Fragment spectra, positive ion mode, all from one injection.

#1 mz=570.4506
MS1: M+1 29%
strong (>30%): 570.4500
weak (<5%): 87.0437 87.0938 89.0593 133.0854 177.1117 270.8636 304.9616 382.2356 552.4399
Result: Ion formula probably C36H60NO4+. This scan alone may not settle the call. Confidence 0.88. RT 2.3 min. Energy setting: 35.
Annotated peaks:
- 87.0437 C4H7O2+
- 552.4399 C36H58NO3+
- 570.4500 C36H60NO4+ precursor

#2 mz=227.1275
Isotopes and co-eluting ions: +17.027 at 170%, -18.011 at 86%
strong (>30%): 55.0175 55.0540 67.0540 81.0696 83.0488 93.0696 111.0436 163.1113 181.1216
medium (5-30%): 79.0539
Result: Ion C12H19O4+, likely [M+H]+ of C12H18O4; structure open. Another ion of the same compound would help confirm this. Confidence 0.74. RT 2.2 min. Energy setting: 35.
Annotated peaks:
- 55.0175 C3H3O+
- 55.0540 C4H7+
- 67.0540 C5H7+
- 79.0539 C6H7+
- 81.0696 C6H9+
- 83.0488 C5H7O+
- 93.0696 C7H9+
- 111.0436 C6H7O2+
- 163.1113 C11H15O+
- 181.1216 C11H17O2+

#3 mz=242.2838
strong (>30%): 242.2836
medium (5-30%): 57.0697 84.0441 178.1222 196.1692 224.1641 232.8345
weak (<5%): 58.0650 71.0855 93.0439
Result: The ion is C16H36N+. RT 2.3 min. Energy setting: 35.

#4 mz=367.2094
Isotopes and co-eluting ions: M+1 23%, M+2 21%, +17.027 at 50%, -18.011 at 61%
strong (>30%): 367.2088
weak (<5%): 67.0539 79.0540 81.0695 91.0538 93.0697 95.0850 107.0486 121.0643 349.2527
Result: Ion formula probably C20H31O6+. This scan alone may not settle the call. Confidence 0.69. RT 2.2 min. Energy setting: 35.
Possible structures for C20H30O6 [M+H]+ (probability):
- O=C1C2OC3(CCCCCC3)OC2COC12COC1(CCCCCC1)O2 (0.22)
- something else (0.78)
Annotated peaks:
- 67.0539 C5H7+
- 79.0540 C6H7+
- 81.0695 C6H9+
- 91.0538 C7H7+
- 93.0697 C7H9+
- 95.0850 C7H11+
- 107.0486 C7H7O+
- 121.0643 C8H9O+
- 367.2088 C20H31O6+ precursor

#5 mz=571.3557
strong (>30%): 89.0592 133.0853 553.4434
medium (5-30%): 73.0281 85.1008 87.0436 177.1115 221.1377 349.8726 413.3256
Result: Formula: undetermined. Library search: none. RT 2.3 min. Energy setting: 35.

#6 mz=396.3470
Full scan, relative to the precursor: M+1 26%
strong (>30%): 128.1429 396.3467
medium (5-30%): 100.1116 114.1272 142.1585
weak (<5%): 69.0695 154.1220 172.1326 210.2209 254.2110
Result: Ion C24H46NO3+, likely [M+H]+ of C24H45NO3; structure open. This scan alone may not settle the call. Confidence 0.77. RT 2.3 min. Energy setting: 35.
Possible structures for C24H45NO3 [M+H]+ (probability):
- 4-[(hexadecanoylamino)methyl]cyclohexane-1-carboxylic acid, CCCCCCCCCCCCCCCC(=O)NCC1CCC(C(=O)O)CC1 (0.17)
- something else (0.83)
Annotated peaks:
- 69.0695 C5H9+
- 100.1116 C6H14N+
- 114.1272 C7H16N+
- 128.1429 C8H18N+
- 142.1585 C9H20N+
- 154.1220 C9H16NO+
- 172.1326 C9H18NO2+
- 210.2209 C14H28N+
- 254.2110 C15H28NO2+
- 396.3467 C24H46NO3+ precursor

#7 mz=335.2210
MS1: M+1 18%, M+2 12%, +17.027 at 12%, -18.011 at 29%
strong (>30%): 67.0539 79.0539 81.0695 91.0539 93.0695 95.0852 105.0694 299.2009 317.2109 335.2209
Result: Ion C20H31O4+, likely [M+H]+ of C20H30O4; structure open. Confidence 0.79. RT 2.2 min. Energy setting: 35.
Annotated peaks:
- 67.0539 C5H7+
- 79.0539 C6H7+
- 81.0695 C6H9+
- 91.0539 C7H7+
- 93.0695 C7H9+
- 95.0852 C7H11+
- 105.0694 C8H9+
- 317.2109 C20H29O3+
- 335.2209 C20H31O4+ precursor

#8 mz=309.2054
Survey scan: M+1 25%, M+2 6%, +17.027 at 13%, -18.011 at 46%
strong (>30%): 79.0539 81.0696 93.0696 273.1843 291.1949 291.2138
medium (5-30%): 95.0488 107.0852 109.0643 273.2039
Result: The ion is C18H29O4+. Confidence 1.00. RT 2.3 min. Energy setting: 35.
Annotated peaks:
- 79.0539 C6H7+
- 81.0696 C6H9+
- 93.0696 C7H9+
- 95.0488 C6H7O+
- 107.0852 C8H11+
- 109.0643 C7H9O+
- 273.1843 C18H25O2+
- 291.1949 C18H27O3+

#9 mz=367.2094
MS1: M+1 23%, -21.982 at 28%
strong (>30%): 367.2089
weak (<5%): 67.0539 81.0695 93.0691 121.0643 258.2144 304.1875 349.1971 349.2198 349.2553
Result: Ion formula probably C18H32NaO6+. This scan alone may not settle the call. RT 2.3 min. Energy setting: 35.

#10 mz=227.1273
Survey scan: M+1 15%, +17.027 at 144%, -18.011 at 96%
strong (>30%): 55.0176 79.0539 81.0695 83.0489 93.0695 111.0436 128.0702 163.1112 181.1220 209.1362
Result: Ion C12H19O4+, likely [M+H]+ of C12H18O4; structure open. Confidence 0.83. RT 2.3 min. Energy setting: 35.
Annotated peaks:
- 55.0176 C3H3O+
- 79.0539 C6H7+
- 81.0695 C6H9+
- 83.0489 C5H7O+
- 93.0695 C7H9+
- 111.0436 C6H7O2+
- 163.1112 C11H15O+
- 181.1220 C11H17O2+

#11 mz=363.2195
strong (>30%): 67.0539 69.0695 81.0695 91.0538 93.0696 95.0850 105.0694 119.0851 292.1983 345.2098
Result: Formula candidates: C19H31N4OS+ (score 0.38, explains 90%). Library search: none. The spectrum may be mixed. RT 2.1 min. Energy setting: 35.

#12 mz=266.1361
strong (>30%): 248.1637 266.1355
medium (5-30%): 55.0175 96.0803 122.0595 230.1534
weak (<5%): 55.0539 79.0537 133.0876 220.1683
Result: The ion is C12H21NNaO4+. Another ion of the same compound would help confirm this. The spectrum may be mixed. RT 2.2 min. Energy setting: 35.

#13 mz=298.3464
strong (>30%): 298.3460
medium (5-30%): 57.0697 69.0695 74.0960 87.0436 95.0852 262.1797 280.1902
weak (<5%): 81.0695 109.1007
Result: Ion formula probably C20H44N+. The spectrum may be mixed. RT 2.3 min. Energy setting: 35.

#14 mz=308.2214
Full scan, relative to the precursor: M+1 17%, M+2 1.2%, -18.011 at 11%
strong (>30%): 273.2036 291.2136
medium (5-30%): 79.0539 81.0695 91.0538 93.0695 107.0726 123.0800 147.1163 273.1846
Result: Ion formula probably C18H30NO3+. Confidence 0.86. RT 2.2 min. Energy setting: 35.
Annotated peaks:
- 79.0539 C6H7+
- 81.0695 C6H9+
- 91.0538 C7H7+
- 93.0695 C7H9+
- 107.0726 C7H9N+•
- 123.0800 C8H11O+
- 147.1163 C11H15+
- 273.1846 C18H25O2+

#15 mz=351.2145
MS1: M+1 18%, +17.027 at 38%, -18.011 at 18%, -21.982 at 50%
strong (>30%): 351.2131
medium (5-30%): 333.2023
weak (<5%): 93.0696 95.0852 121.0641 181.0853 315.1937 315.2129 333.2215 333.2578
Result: Mass differences fit H2O to 333.2023, 2 H2O to 315.1937. Formula: undetermined. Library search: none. RT 2.2 min. Energy setting: 35.

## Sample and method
Species: Homo sapiens
MS platform: Obitrap ID-X Tribrid
Sample metadata: method: HILIC, positive ESI, metabolomics; clinical group: deceased body donor; time: 872 days post-mortem; material: tibial bone; decomposition stage: Skeletonised
Project: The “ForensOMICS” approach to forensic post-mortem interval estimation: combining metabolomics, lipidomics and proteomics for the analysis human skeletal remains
